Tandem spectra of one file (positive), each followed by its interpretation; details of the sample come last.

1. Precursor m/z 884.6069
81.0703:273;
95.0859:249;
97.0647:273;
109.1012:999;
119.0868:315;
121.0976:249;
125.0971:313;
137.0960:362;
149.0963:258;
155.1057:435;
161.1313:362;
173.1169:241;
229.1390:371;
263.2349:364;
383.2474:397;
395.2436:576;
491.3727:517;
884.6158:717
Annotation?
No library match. No confident formula. Fragments with one fitting formula: 173.1169 C9H17O3+, 149.0963 C10H13O+, 137.0960 C9H13O+, 109.1012 C8H13+, 97.0647 C6H9O+, 95.0859 C7H11+, 81.0703 C6H9+. Elutes at 826 s.

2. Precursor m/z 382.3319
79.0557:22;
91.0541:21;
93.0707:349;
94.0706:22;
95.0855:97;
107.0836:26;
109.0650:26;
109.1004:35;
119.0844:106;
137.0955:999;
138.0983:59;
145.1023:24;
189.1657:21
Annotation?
Ion formula probably C23H44NO3+. Elutes at 828 s.
Peak assignments: 137.0955: C9H13O+; 119.0844: C9H11+; 95.0855: C7H11+

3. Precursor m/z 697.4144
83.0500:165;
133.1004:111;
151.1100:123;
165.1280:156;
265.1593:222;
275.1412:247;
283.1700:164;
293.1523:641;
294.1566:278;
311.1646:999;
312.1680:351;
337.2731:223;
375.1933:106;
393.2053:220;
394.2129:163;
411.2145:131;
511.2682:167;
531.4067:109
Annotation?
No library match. No confident formula. Elutes at 828 s.

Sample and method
Source: Euphorbia segetalis
MS platform: Maxis II q-TOF
Preparation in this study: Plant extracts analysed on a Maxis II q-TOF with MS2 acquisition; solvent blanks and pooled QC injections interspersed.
Data set: Various plant parts
